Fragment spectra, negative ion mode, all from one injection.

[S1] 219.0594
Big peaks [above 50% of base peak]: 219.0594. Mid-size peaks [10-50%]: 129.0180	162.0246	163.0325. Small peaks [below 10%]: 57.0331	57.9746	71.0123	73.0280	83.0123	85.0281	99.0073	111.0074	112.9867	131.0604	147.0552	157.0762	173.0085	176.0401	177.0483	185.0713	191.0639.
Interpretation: No confident match or formula. The spectrum may be mixed. Elutes at 60 s. Collision energy 21.5.

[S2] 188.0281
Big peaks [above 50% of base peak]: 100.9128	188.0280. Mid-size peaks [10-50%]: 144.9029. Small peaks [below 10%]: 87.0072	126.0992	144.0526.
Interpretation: Likely inorganic or metal-containing ion. (p = 0.80). Elutes at 61 s. Collision energy 21.5.

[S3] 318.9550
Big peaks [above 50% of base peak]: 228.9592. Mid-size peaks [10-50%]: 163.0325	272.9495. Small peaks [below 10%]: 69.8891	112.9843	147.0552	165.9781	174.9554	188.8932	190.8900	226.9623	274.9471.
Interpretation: Likely inorganic or metal-containing ion. (p = 0.80). Elutes at 61 s. Collision energy 21.5.

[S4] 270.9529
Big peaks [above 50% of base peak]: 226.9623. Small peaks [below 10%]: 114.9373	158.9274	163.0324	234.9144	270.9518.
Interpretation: Likely inorganic or metal-containing ion. (p = 0.80) The spectrum may be mixed. Elutes at 61 s. Collision energy 21.5.

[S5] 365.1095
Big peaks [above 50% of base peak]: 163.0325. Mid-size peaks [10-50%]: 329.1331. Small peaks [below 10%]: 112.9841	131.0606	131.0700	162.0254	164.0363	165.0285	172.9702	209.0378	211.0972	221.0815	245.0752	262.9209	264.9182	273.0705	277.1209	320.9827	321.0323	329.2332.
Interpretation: Tentative composition C18H22ClN2O2S-. (p = 0.51). Elutes at 61 s. Collision energy 21.5.
Peak assignments: 329.1331 C18H21N2O2S-

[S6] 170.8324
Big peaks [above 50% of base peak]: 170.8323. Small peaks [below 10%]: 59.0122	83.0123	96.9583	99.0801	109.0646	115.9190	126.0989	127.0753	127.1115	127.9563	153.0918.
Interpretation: Likely inorganic or metal-containing ion. This scan alone may not settle the call. (p = 0.78). Elutes at 61 s. Collision energy 21.5.

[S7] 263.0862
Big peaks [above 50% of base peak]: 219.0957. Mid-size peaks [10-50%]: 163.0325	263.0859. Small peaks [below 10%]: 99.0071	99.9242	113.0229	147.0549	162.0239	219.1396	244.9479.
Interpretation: C13H15N2O2S-; most likely C13H16N2O2S as [M-H]-. No structure assigned. (p = 0.87) The spectrum may be mixed. Elutes at 62 s. Collision energy 21.5.
Chance of each structure for C13H16N2O2S [M-H]-: 0.39 Cc1cc(C)c(C#N)c(SC(C(=O)O)C(C)C)n1; 0.09 2-[(6-methyl-1H-benzimidazol-2-yl)sulfanyl]pentanoic acid, CCCC(Sc1nc2ccc(C)cc2[nH]1)C(=O)O; 0.09 Cc1ccc2nc(SC(C(=O)O)C(C)C)[nH]c2c1; 0.03 Cc1cc(SC(C(=O)O)C(C)C)c(C#N)c(C)n1; 0.40 not listed
Peak assignments: 263.0859 precursor; 219.0957 C12H15N2S-

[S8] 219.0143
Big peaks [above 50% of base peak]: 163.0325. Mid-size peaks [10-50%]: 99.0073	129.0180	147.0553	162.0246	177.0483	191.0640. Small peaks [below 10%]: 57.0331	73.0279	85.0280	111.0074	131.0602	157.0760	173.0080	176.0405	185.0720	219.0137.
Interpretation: Composition C7H7O8-; not identified further. This scan alone may not settle the call. The spectrum may be mixed. Elutes at 63 s. Collision energy 21.5.

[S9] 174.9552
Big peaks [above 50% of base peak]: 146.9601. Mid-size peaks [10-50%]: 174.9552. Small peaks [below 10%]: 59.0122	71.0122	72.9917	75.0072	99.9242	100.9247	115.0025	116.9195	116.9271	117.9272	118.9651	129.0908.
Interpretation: Likely inorganic or metal-containing ion. (p = 0.80). Elutes at 63 s. Collision energy 21.5.

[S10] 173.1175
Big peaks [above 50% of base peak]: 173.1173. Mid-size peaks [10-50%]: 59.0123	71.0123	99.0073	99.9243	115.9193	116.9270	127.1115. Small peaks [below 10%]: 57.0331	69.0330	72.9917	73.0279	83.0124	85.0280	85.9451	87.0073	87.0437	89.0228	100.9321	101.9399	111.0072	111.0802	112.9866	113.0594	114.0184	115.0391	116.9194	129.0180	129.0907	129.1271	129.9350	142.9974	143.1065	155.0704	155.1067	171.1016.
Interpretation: Precursor loses CH2O2 to 127.1115. The spectrum may be mixed. Elutes at 64 s. Collision energy 21.5.

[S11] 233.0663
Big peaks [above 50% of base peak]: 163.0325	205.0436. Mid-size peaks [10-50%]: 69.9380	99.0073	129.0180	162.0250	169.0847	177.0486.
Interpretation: Composition C9H13O7-; not identified further. Another ion of the same compound would help confirm this. The spectrum may be mixed. Elutes at 64 s. Collision energy 21.5.

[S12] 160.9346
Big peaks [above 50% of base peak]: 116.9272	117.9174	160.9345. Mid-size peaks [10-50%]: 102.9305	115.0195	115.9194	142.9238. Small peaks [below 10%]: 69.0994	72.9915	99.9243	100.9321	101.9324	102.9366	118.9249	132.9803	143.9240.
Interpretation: Likely inorganic or metal-containing ion. (p = 0.80). Elutes at 65 s. Collision energy 21.5.

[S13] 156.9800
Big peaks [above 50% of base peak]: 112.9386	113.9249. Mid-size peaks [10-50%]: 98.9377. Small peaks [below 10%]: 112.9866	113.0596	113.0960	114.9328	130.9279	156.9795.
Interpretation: Likely inorganic or metal-containing ion. (p = 0.80) The spectrum may be mixed. Elutes at 65 s. Collision energy 21.5.

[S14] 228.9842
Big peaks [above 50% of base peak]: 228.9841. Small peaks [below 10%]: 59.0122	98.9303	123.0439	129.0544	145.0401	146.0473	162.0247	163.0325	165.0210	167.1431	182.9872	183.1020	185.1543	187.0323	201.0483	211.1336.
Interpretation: Likely inorganic or metal-containing ion. This scan alone may not settle the call. (p = 0.78). Elutes at 65 s. Collision energy 21.5.

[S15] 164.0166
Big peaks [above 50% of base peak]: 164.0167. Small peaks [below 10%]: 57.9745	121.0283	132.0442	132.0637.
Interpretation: Likely inorganic or metal-containing ion. This scan alone may not settle the call. (p = 0.78) The spectrum may be mixed. Elutes at 66 s. Collision energy 21.5.

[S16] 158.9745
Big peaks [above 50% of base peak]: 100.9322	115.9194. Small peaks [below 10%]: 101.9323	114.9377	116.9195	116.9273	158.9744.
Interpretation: Likely inorganic or metal-containing ion. (p = 0.80). Elutes at 66 s. Collision energy 21.5.

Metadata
Organism or sample type: Solanum lycopersicum
Mass spectrometer: Thermo Q Exactive Plus Orbitrap
Study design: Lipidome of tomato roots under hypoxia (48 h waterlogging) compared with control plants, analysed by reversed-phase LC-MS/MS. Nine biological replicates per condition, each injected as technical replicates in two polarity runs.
Treatment: control (no waterlogging)
Material: roots
Strain: Moneymaker
Extract: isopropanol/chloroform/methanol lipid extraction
Method: C30 reversed phase, negative mode
Study: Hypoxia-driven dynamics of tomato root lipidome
